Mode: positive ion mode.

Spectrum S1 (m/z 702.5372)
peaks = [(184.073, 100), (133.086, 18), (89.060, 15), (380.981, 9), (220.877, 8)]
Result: Small ions: 133.086 C6H13O3+, 89.060 C4H9O2+. Possible markers: 133.086 (polyethylene glycol unit), 89.060 (polyethylene glycol unit). No confident formula. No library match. Retention time: 9.6 min. CE 30.

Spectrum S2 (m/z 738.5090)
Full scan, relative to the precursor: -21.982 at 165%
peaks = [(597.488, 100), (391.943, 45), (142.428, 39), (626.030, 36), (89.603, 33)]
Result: Ion formula C41H73NO8P+; adduct and structure open. A better scan would help confirm this. Much of the strong signal is not assigned to this ion. Retention time: 9.6 min. CE 30.

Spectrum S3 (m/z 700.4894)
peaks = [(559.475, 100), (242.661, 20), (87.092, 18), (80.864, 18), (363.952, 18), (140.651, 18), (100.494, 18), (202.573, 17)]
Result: Ion formula C38H71NO8P+; adduct and structure open. A better scan would help confirm this. Much of the strong signal is not assigned to this ion. Retention time: 9.6 min. CE 30.

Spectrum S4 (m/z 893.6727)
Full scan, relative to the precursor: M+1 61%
peaks = [(184.074, 100, "C5H15NO4P+"), (525.910, 35), (260.713, 35)]
Result: Tentative composition C51H94N2O8P+. Retention time: 9.6 min. CE 30.

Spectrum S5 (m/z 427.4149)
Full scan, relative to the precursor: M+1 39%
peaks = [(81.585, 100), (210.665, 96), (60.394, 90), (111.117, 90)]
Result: Tentative composition C27H55O3+. A better scan would help confirm this. Much of the strong signal is not assigned to this ion. Retention time: 9.6 min. CE 30.

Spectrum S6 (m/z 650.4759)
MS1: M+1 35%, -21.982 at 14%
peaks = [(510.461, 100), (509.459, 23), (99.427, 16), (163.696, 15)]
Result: Ion formula C34H69NO8P+; adduct and structure open. A better scan would help confirm this. Retention time: 9.6 min. CE 30.

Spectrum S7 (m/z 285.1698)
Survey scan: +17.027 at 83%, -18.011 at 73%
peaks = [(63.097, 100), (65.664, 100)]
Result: Tentative composition C15H25O5+. This ion alone may not settle the call. Much of the strong signal is not assigned to this ion. Retention time: 9.6 min. CE 30.

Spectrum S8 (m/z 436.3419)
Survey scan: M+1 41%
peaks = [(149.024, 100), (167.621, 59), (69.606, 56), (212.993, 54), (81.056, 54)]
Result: Ion formula C26H46NO4+; adduct and structure open. A better scan would help confirm this. Much of the strong signal is not assigned to this ion. Retention time: 9.6 min. CE 30.

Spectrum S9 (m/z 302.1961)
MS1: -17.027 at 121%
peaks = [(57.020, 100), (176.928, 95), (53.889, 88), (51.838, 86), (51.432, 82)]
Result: Tentative composition C15H28NO5+. A better scan would help confirm this. Much of the strong signal is not assigned to this ion. Retention time: 9.6 min. CE 30.

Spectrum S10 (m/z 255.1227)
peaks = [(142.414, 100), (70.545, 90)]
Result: Tentative composition C13H19O5+. This ion alone may not settle the call. Much of the strong signal is not assigned to this ion. The spectrum may be mixed. Retention time: 9.6 min. CE 30.

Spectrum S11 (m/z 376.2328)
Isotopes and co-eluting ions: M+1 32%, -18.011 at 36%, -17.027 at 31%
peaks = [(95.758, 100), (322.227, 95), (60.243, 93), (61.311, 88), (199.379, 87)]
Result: Tentative composition C18H34NO7+. A better scan would help confirm this. Much of the strong signal is not assigned to this ion. Retention time: 9.6 min. CE 30.

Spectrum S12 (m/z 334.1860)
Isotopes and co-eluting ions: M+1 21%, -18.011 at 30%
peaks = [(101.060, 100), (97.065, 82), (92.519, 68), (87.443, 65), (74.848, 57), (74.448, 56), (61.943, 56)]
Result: Tentative composition C15H28NO7+. A better scan would help confirm this. Much of the strong signal is not assigned to this ion. Retention time: 9.6 min. CE 30.

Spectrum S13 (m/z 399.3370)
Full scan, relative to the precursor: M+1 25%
peaks = [(133.076, 100, "C8H9N2+"), (82.927, 3), (160.598, 3), (71.696, 3), (234.655, 3), (126.253, 3)]
Result: Tentative composition C26H43N2O+. A better scan would help confirm this. (p = 0.89). Retention time: 9.6 min. CE 30.

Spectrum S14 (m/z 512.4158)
peaks = [(368.352, 100, "C23H46NO2+"), (73.028, 22, "C3H5O2+"), (328.321, 16), (311.295, 16), (133.086, 11, "C6H13O3+"), (89.060, 11, "C4H9O2+"), (123.117, 8, "C9H15+"), (361.917, 8)]
Result: Tentative composition C26H58NO8+. A better scan would help confirm this. (p = 0.79) The spectrum may be mixed. Retention time: 9.6 min. CE 30.

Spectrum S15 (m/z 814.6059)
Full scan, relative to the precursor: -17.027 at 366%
peaks = [(184.073, 100, "C5H15NO4P+"), (645.063, 18), (86.097, 15, "C5H12N+"), (379.456, 13)]
Result: Tentative composition C44H85N3O8P+. This ion alone may not settle the call. (p = 0.73). Retention time: 9.6 min. CE 30.

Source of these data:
Organism: Caenorhabditis elegans
Acquired on: Thermo Orbitrap ID-X Tribrid
Time: day 1 adult
Material: whole worms (day 1 adults)
Medium: NGM plates with OP50, 51 mM NaCl
Genotype: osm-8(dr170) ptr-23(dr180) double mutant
Method: positive mode lipidomics, C18
This injection: sample source: C.Elegans tissue
Project: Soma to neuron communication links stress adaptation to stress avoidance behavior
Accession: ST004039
